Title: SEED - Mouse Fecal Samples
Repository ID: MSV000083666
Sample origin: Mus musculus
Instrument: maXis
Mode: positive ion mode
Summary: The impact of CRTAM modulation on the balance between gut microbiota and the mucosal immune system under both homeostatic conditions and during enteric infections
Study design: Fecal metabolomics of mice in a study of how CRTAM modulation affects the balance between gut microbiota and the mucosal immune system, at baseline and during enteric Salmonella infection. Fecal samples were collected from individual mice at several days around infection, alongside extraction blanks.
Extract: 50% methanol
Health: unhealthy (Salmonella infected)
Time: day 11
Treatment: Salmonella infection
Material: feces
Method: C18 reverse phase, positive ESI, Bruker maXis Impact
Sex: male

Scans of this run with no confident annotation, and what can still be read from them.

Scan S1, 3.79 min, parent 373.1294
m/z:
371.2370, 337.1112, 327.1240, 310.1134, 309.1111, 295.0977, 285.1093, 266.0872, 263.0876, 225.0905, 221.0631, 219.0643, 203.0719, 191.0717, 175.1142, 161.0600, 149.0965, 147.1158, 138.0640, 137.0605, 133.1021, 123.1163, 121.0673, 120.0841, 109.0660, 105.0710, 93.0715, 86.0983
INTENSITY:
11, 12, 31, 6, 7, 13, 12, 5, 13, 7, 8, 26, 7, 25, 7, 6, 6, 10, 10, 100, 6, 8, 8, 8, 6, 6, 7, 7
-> Tentative composition C20H21O7+.
Peaks:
- 105.0710 = C8H9+
- 109.0660 = C7H9O+
- 133.1021 = C10H13+
- 137.0605 = C8H9O2+
- 149.0965 = C10H13O+
- 161.0600 = C10H9O2+
- 191.0717 = C11H11O3+
- 203.0719 = C12H11O3+
- 295.0977 = C18H15O4+ (C2H6O3 lost)
- 327.1240 = C19H19O5+ (CH2O2 lost)

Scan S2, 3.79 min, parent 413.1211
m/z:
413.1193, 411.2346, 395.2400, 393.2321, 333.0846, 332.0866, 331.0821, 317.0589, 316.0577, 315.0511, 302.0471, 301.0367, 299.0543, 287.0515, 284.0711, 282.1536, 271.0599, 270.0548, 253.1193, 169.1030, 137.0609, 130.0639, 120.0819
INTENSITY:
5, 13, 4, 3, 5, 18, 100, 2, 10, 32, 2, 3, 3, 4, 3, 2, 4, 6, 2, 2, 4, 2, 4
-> Tentative composition C20H22NaO8+. Another ion of the same compound would help confirm this.
Peaks:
- 315.0511 = C16H11O7+ (C4H11NaO lost)
- 413.1193 = C20H22NaO8+ (precursor)

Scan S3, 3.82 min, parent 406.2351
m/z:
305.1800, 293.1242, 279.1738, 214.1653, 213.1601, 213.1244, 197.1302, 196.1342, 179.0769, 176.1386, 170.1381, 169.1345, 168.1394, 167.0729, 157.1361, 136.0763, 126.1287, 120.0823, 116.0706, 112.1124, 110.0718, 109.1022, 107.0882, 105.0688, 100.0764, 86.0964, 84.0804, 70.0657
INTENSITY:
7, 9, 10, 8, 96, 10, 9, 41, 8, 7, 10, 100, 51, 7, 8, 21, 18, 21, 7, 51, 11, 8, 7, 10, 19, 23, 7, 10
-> Tentative composition C21H32N3O5+.
Peaks:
- 70.0657 = C4H8N+
- 84.0804 = C5H10N+
- 86.0964 = C5H12N+
- 100.0764 = C5H10NO+
- 109.1022 = C8H13+
- 110.0718 = C5H8N3+
- 112.1124 = C7H14N+
- 116.0706 = C5H10NO2+
- 120.0823 = C8H10N+
- 126.1287 = C8H16N+
- 136.0763 = C8H10NO+
- 168.1394 = C10H18NO+
- 169.1345 = C9H17N2O+
- 196.1342 = C11H18NO2+
- 197.1302 = C10H17N2O2+
- 213.1244 = C10H17N2O3+
- 213.1601 = C11H21N2O2+
- 279.1738 = C18H21N3+•

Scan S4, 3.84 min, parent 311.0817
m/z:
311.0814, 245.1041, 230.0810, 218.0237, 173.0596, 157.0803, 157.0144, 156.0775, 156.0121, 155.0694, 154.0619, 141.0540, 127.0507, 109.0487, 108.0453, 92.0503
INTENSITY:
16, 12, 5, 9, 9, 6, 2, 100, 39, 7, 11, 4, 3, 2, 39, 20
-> Likely Sulfadimethoxine, COc1cc(NS(=O)(=O)c2ccc(N)cc2)nc(OC)n1 (C12H14N4O4S, [M+H]+). Class: Benzene and substituted derivatives.
Peaks:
- 92.0503 = C6H6N+ (piece *c1ccc(N)cc1)
- 108.0453 = C6H6NO+
- 154.0619 = C6H8N3O2+ (piece *Nc1cc(OC)nc(OC)n1)
- 156.0121 = C6H6NO2S+ (piece *S(=O)(=O)c1ccc(N)cc1)
- 156.0775 = C6H10N3O2+ (piece *Nc1cc(OC)nc(OC)n1)
- 218.0237 = C6H8N3O4S+ (piece *S(=O)(=O)Nc1cc(OC)nc(OC)n1)
- 245.1041 = C12H13N4O2+ (H2O2S lost)
- 311.0814 = C12H15N4O4S+ (precursor)
Ranked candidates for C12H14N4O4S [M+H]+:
- 79% Sulfadimethoxine, COc1cc(NS(=O)(=O)c2ccc(N)cc2)nc(OC)n1
- 9% sulphamoprine, COc1cc(OC)nc(NS(=O)(=O)c2ccc(N)cc2)n1
- 5% Sulfadoxine, COc1ncnc(NS(=O)(=O)c2ccc(N)cc2)c1OC
- 7% other

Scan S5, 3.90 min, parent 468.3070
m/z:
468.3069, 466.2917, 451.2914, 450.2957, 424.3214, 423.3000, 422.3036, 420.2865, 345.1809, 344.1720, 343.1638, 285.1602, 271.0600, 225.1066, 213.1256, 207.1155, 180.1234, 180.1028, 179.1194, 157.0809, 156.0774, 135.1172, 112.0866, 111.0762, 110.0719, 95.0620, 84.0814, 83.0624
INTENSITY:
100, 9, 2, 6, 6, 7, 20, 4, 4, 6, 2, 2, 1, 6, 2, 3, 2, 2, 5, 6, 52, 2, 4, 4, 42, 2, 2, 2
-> Tentative composition C24H42N3O6+.
Peaks:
- 110.0719 = C5H8N3+
- 112.0866 = C5H10N3+
- 156.0774 = C6H10N3O2+
- 179.1194 = C10H15N2O+
- 420.2865 = C23H38N3O4+ (CH4O2 lost)
- 422.3036 = C23H40N3O4+ (CH2O2 lost)
- 424.3214 = C23H42N3O4+ (CO2 lost)
- 468.3069 = C24H42N3O6+ (precursor)

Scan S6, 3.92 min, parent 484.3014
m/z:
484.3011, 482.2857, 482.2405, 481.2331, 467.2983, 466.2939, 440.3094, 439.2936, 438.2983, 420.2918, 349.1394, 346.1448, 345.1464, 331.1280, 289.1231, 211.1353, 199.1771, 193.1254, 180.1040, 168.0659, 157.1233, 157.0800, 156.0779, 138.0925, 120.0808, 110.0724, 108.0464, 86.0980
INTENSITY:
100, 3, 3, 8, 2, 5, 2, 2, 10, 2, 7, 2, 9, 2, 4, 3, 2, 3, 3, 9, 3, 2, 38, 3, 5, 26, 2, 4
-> Likely formula C24H41N3O7 ([M+H]+, ion C24H42N3O7+). A better scan would help confirm this.
Peaks:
- 110.0724 = C5H8N3+
- 120.0808 = C8H10N+
- 138.0925 = C8H12NO+
- 156.0779 = C6H10N3O2+
- 157.1233 = C9H17O2+
- 168.0659 = C8H10NO3+
- 438.2983 = C23H40N3O5+ (CH2O2 lost)
- 466.2939 = C24H40N3O6+ (H2O lost)
- 484.3011 = C24H42N3O7+ (precursor)

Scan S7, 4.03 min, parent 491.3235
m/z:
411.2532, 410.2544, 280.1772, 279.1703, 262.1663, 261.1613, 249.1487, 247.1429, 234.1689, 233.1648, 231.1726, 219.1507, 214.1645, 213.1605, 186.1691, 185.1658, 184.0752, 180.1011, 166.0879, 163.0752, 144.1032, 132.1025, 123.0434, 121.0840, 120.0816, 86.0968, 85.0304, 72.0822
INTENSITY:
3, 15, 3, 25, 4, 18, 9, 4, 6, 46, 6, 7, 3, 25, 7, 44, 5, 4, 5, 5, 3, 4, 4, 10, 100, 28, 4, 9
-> [M+H]+ of C26H42N4O5; a weak lead is CC(C)CC(N)C(=O)NC(CC(C)C)C(=O)NC(C(=O)NC(Cc1ccccc1)C(=O)O)C(C)C or something close to it. Class: Polypeptides.
Peaks:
- 86.0968 = C5H12N+
- 120.0816 = C8H10N+
- 132.1025 = C6H14NO2+
- 166.0879 = C9H12NO2+
- 185.1658 = C10H21N2O+
- 213.1605 = C11H21N2O2+
- 219.1507 = C13H19N2O+
- 231.1726 = C11H23N2O3+
- 233.1648 = C14H21N2O+
- 261.1613 = C15H21N2O2+
- 279.1703 = C15H23N2O3+
- 410.2544 = C20H34N4O5+•

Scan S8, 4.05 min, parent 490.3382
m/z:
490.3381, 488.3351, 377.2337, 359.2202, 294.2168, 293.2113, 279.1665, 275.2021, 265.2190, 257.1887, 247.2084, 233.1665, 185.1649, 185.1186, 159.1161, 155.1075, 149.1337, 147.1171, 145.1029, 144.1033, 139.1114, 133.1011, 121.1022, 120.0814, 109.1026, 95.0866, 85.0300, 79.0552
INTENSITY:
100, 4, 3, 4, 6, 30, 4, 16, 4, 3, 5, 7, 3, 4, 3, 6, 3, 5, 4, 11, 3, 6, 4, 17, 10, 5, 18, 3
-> Low-mass fragments fit 149.1337 C11H17+, 147.1171 C11H15+, 144.1033 C7H14NO2+, 133.1011 C10H13+, 121.1022 C9H13+, 120.0814 C8H10N+, 109.1026 C8H13+, 95.0866 C7H11+, 79.0552 C6H7+. Commonly read as 120.0814 (phenylalanine immonium), though other structures fit.

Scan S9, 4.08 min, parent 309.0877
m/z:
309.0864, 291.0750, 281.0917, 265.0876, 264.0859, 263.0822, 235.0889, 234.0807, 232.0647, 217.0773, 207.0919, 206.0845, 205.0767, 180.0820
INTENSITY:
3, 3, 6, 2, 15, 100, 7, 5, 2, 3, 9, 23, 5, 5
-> Likely Flazin, O=C(O)c1cc2c([nH]c3ccccc32)c(-c2ccc(CO)o2)n1 (C17H12N2O4, [M+H]+).
Peaks:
- 180.0820 = C13H10N+
- 205.0767 = C14H9N2+
- 206.0845 = C14H10N2+•
- 207.0919 = C14H11N2+
- 235.0889 = C15H11N2O+ (C2H2O3 lost)
- 263.0822 = C16H11N2O2+ (CH2O2 lost)
- 309.0864 = C17H13N2O4+ (precursor)
Ranked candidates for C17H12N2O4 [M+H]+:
- 81% Flazin, O=C(O)c1cc2c([nH]c3ccccc32)c(-c2ccc(CO)o2)n1
- 19% other

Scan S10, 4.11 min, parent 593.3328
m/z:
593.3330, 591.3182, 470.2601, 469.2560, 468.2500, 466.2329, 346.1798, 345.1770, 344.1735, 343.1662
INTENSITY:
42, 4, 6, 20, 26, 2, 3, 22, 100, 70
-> Likely formula C33H44N4O6 ([M+H]+, ion C33H45N4O6+). Class: Tetrapyrroles and derivatives.
Peaks:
- 343.1662 = C19H23N2O4+
- 344.1735 = C19H24N2O4+•
- 468.2500 = C26H34N3O5+
- 593.3330 = C33H45N4O6+ (precursor)
Ranked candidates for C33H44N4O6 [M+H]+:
- 12% CCC1=C(C)C(=O)NC1CC1=NC(=Cc2[nH]c(CC3NC(=O)C(CC)C3C)c(C)c2CCC(=O)O)C(CCC(=O)O)=C1C (in silico)
- 4% CCC=C(C)C(Cc1[nH]c(C=C2N=C(CC3NC(=O)C(C)=C3CC)C(C)=C2CCC(=O)O)c(CCC(=O)O)c1C)NC=O
- 84% other

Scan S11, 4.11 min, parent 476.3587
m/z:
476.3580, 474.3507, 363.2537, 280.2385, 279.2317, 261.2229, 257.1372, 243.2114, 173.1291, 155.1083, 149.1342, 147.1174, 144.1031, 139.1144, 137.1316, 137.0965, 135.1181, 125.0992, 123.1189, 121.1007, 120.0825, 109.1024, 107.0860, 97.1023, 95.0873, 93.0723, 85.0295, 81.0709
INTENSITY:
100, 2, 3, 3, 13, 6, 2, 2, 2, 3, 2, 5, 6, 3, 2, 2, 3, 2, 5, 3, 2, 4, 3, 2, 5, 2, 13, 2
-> Tentative composition C25H50NO7+. Class: Fatty Acyls. A better scan would help confirm this.
Peaks:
- 81.0709 = C6H9+
- 85.0295 = C4H5O2+
- 97.1023 = C7H13+
- 107.0860 = C8H11+
- 109.1024 = C8H13+
- 135.1181 = C10H15+
- 137.0965 = C9H13O+
- 144.1031 = C7H14NO2+
- 147.1174 = C11H15+
- 149.1342 = C11H17+
- 155.1083 = C9H15O2+
- 243.2114 = C18H27+
- 261.2229 = C18H29O+
- 363.2537 = C22H35O4+

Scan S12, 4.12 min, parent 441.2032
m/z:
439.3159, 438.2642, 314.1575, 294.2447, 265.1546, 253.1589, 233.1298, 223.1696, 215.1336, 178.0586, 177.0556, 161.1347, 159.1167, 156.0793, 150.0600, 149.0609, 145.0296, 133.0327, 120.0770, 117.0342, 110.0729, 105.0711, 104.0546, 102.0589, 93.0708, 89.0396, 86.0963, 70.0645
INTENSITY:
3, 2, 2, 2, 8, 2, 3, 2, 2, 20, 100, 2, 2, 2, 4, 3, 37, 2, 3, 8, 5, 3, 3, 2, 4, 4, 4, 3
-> Likely Diferuloyl putrescine, COc1cc(C=CC(=O)NCCCCNC(=O)C=Cc2ccc(O)c(OC)c2)ccc1O (C24H28N2O6, [M+H]+). Class: Cinnamic acids and derivatives.
Peaks:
- 89.0396 = C7H5+
- 93.0708 = C7H9+
- 117.0342 = C8H5O+
- 145.0296 = C9H5O2+
- 177.0556 = C10H9O3+ feruloyl acylium
- 265.1546 = C14H21N2O3+ (piece *NCCCCNC(=O)C=Cc1ccc(O)c(OC)c1)
Ranked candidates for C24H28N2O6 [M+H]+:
- 81% Diferuloyl putrescine, COc1cc(C=CC(=O)NCCCCNC(=O)C=Cc2ccc(O)c(OC)c2)ccc1O
- 19% other

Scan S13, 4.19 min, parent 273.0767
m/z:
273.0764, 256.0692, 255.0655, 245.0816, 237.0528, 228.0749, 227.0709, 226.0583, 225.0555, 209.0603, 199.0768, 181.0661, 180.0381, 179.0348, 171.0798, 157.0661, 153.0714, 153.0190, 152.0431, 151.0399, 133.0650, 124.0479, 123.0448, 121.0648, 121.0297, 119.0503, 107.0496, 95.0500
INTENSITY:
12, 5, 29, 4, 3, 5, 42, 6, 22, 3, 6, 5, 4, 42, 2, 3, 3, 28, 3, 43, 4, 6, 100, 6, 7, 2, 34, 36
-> [M+H]+ of C15H12O5; best candidate, uncertain: BIDD:ER0071, O=C1c2c(O)cc(O)cc2OCC1c1ccc(O)cc1. Class: Isoflavonoids.
Peaks:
- 95.0500 = C6H7O+
- 107.0496 = C7H7O+
- 121.0297 = C7H5O2+
- 121.0648 = C8H9O+
- 123.0448 = C7H7O2+
- 151.0399 = C8H7O3+
- 153.0190 = C7H5O4+
- 179.0348 = C9H7O4+ (C6H6O lost)
- 181.0661 = C13H9O+ (C2H4O4 lost)
- 199.0768 = C13H11O2+ (C2H2O3 lost)
- 225.0555 = C14H9O3+ (CH4O2 lost)
- 227.0709 = C14H11O3+ (CH2O2 lost)
- 255.0655 = C15H11O4+ (H2O lost)
- 273.0764 = C15H13O5+ (precursor)
Ranked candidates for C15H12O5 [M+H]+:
- 52% BIDD:ER0071, O=C1c2c(O)cc(O)cc2OCC1c1ccc(O)cc1
- 18% 6-Hydroxydihydrodaidzein, O=C1c2cc(O)c(O)cc2OCC1c1ccc(O)cc1
- 5% 8-Hydroxydihydrodaidzein, O=C1c2ccc(O)c(O)c2OCC1c1ccc(O)cc1
- 4% 7,8-dihydroxy-3-(4-hydroxyphenyl)-3,4-dihydrochromen-2-one, O=C1Oc2c(ccc(O)c2O)CC1c1ccc(O)cc1
- 21% other

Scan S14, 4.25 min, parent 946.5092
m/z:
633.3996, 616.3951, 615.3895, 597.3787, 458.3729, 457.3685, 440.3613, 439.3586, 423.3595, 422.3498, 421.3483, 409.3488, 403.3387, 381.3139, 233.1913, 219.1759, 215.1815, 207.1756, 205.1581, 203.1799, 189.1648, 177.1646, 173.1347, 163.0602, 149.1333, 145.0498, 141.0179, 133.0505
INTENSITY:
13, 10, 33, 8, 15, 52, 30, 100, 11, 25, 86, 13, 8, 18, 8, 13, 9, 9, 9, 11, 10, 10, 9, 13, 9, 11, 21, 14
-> Low-mass fragments fit 149.1333 C11H17+.

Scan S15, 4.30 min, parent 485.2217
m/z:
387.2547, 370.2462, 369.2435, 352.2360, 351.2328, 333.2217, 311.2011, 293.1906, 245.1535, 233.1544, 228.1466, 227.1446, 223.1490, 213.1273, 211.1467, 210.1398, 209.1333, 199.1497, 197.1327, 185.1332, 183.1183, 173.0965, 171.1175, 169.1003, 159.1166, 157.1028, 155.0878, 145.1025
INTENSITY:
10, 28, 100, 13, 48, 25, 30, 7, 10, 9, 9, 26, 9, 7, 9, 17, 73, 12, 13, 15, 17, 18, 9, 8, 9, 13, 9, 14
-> Likely formula C24H36O8S ([M+H]+, ion C24H37O8S+).
Peaks:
- 145.1025 = C11H13+
- 157.1028 = C12H13+
- 171.1175 = C13H15+
- 173.0965 = C12H13O+
- 183.1183 = C14H15+
- 185.1332 = C14H17+
- 197.1327 = C15H17+
- 199.1497 = C15H19+
- 209.1333 = C16H17+
- 213.1273 = C15H17O+
- 223.1490 = C17H19+
- 227.1446 = C16H19O+
- 233.1544 = C15H21O2+
- 245.1535 = C16H21O2+
- 293.1906 = C21H25O+
- 311.2011 = C21H27O2+
- 387.2547 = C24H35O4+ (H2O4S lost)

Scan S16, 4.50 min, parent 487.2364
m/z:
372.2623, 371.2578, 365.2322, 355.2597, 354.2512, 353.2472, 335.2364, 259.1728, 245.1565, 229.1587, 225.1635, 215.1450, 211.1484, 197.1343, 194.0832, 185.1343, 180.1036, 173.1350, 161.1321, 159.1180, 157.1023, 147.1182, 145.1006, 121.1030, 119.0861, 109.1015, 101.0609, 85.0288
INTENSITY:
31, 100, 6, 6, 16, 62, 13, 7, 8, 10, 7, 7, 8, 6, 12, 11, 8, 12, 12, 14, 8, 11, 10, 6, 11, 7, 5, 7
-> Tentative composition C24H39O8S+. A better scan would help confirm this.

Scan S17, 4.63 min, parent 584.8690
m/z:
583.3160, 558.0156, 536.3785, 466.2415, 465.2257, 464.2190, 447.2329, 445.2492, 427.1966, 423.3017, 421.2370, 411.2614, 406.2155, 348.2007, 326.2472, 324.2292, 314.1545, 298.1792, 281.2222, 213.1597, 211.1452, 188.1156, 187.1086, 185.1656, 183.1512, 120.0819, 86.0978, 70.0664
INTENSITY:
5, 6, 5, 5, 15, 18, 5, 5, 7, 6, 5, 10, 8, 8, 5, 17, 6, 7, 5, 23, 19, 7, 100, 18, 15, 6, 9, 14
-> Low-mass fragments fit 120.0819 C8H10N+, 86.0978 C5H12N+.

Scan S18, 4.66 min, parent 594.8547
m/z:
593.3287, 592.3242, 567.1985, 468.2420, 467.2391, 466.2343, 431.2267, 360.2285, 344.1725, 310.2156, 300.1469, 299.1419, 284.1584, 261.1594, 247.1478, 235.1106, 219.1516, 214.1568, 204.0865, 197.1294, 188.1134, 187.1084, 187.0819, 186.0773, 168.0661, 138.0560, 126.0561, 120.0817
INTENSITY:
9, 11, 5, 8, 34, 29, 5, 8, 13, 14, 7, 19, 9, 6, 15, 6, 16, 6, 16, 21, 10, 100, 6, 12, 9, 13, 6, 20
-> Low-mass fragments fit 138.0560 C7H8NO2+, 126.0561 C6H8NO2+, 120.0817 C8H10N+. Commonly read as 120.0817 (phenylalanine immonium), though other structures fit.

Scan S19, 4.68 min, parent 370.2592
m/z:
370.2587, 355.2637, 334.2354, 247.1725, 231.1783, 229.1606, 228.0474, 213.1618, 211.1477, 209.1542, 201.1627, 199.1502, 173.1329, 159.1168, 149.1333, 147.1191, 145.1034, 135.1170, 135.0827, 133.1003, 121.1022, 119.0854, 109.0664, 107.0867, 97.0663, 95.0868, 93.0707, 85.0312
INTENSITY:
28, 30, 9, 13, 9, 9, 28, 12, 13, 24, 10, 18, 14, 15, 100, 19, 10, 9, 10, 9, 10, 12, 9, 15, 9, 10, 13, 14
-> Tentative composition C20H36NO5+.
Peaks:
- 93.0707 = C7H9+
- 95.0868 = C7H11+
- 97.0663 = C6H9O+
- 107.0867 = C8H11+
- 119.0854 = C9H11+
- 121.1022 = C9H13+
- 135.1170 = C10H15+
- 149.1333 = C11H17+
- 159.1168 = C12H15+
- 173.1329 = C13H17+
- 199.1502 = C15H19+
- 209.1542 = C13H21O2+
- 370.2587 = C20H36NO5+ (precursor)
